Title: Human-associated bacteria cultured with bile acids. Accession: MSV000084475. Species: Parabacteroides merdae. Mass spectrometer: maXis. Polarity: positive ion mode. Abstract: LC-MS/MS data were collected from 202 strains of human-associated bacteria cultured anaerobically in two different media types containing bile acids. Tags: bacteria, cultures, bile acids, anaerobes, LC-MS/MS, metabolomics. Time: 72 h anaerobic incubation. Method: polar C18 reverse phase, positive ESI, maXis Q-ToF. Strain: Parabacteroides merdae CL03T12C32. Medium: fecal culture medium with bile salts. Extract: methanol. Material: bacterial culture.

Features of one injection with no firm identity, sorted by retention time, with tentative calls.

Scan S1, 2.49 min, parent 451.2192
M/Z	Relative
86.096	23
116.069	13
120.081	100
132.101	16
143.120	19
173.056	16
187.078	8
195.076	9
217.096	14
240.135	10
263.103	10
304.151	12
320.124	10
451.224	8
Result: C21H31N4O7+; most likely C21H30N4O7 as [M+H]+. No structure assigned.
Annotated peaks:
  320.124 = C15H18N3O5+ (C6H13NO2 lost)
  263.103 = C13H15N2O4+ (C8H16N2O3 lost)
  240.135 = C11H18N3O3+
  195.076 = C9H11N2O3+
  173.056 = C6H9N2O4+
  120.081 = C8H10N+
  86.096 = C5H12N+

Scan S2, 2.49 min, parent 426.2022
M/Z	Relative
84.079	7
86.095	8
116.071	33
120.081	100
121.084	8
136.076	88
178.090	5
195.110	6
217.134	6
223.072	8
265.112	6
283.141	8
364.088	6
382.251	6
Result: [M+H]+ of C23H27N3O5; probably Phe-Tyr-Pro, NC(Cc1ccccc1)C(=O)NC(Cc1ccc(O)cc1)C(=O)N1CCCC1C(=O)O or a near isomer. Class: Carboxylic acids and derivatives.
Annotated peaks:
  223.072 = C10H11N2O4+
  217.134 = C13H17N2O+
  136.076 = C8H10NO+
  120.081 = C8H10N+
  116.071 = C5H10NO2+
Possible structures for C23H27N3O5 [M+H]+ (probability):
  Phe-Tyr-Pro, NC(Cc1ccccc1)C(=O)NC(Cc1ccc(O)cc1)C(=O)N1CCCC1C(=O)O (71%)
  Tyr-Phe-Pro, NC(Cc1ccc(O)cc1)C(=O)NC(Cc1ccccc1)C(=O)N1CCCC1C(=O)O (3%)
  something else (26%)

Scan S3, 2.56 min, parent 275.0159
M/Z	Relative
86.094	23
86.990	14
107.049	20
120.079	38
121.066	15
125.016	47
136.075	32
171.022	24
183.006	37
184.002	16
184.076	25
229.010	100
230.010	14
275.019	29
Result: Best ion formula, uncertain: C9H11N2O4S2+. A better scan would help confirm this.

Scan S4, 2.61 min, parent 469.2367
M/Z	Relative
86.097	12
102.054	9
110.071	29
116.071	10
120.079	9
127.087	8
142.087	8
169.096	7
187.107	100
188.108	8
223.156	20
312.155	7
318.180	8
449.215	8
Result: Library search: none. Formula: undetermined. Small ions: 127.087 C6H11N2O+, 116.071 C5H10NO2+, 110.071 C5H8N3+, 102.054 C4H8NO2+, 86.097 C5H12N+. Commonly read as 110.071 (histidine immonium), though other structures fit.

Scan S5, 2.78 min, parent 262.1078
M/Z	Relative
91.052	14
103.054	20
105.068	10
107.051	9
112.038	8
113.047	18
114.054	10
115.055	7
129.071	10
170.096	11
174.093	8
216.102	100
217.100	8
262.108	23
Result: The ion is C14H16NO4+. A better scan would help confirm this.
Annotated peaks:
  262.108 = precursor
  216.102 = C13H14NO2+ (CH2O2 lost)
  170.096 = C12H12N+ (C2H4O4 lost)
  115.055 = C9H7+ (C5H9NO4 lost)
  103.054 = C8H7+ (C6H9NO4 lost)

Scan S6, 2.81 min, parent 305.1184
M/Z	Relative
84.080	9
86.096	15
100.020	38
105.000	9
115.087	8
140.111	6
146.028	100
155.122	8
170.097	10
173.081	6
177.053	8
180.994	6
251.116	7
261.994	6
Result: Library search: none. Formula: undetermined. Small ions: 115.087 C5H11N2O+, 86.096 C5H12N+, 84.080 C5H10N+.

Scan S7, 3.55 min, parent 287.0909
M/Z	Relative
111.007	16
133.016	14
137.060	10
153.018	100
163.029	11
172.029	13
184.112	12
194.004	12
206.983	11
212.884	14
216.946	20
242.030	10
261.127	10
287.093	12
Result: Best ion formula, uncertain: C16H15O5+. May be an in-source fragment.

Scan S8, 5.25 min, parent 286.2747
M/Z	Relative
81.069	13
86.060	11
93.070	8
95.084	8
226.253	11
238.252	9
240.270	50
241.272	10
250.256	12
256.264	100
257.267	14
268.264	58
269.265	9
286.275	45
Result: C17H36NO2+; most likely C17H35NO2 as [M+H]+. No structure assigned.
Annotated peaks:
  286.275 = precursor
  268.264 = C17H34NO+ (H2O lost)
  256.264 = C16H34NO+ (CH2O lost)
  226.253 = C15H32N+ (C2H4O2 lost)
  93.070 = C7H9+ (C10H27NO2 lost)
  86.060 = C4H8NO+
  81.069 = C6H9+
Possible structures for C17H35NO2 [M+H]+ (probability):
  3-dehydro-15-methylhexadecasphinganine, CC(C)CCCCCCCCCCCC(=O)C(N)CO (15%)
  2-amino-1-hydroxyheptadecan-3-one, CCCCCCCCCCCCCCC(=O)C(N)CO (7%)
  something else (78%)

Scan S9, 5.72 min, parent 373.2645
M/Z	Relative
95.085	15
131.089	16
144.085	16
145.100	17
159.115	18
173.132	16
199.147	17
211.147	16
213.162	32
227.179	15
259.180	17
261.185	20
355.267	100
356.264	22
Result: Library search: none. Formula: undetermined. Small ions: 95.085 C7H11+.

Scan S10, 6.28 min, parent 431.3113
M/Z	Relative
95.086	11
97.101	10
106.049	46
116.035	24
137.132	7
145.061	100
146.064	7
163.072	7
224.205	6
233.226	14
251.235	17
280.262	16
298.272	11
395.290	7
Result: Tentatively N-3-hydroxy-13-methyl-hexadecanoyl glycyl-serine, CC(C)CCCCCCCCCCCC(O)CC(=O)NCC(=O)NC(CO)C(=O)O or a related isomer (C22H42N2O6, [M+H]+).
Annotated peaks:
  395.290 = C22H39N2O4+ (2 H2O lost)
  233.226 = C17H29+ (C5H14N2O6 lost)
  145.061 = C5H9N2O3+
  137.132 = C10H17+
  116.035 = C4H6NO3+
  106.049 = C3H8NO3+
  97.101 = C7H13+
  95.086 = C7H11+
Possible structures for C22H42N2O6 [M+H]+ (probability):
  N-3-hydroxy-13-methyl-hexadecanoyl glycyl-serine, CC(C)CCCCCCCCCCCC(O)CC(=O)NCC(=O)NC(CO)C(=O)O (62%)
  CCCCCCCCCCCCCCC(O)CC(=O)NCC(=O)NC(CO)C(=O)O (in silico) (4%)
  something else (34%)

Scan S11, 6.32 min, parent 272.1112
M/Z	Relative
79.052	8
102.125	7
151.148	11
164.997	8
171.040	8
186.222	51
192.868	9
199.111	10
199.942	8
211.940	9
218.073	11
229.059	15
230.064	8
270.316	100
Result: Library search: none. Formula: undetermined.

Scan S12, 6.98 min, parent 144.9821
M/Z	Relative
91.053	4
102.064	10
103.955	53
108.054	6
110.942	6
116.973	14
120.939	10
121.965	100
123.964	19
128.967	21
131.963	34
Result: Reads as inorganic or metal-containing ion.
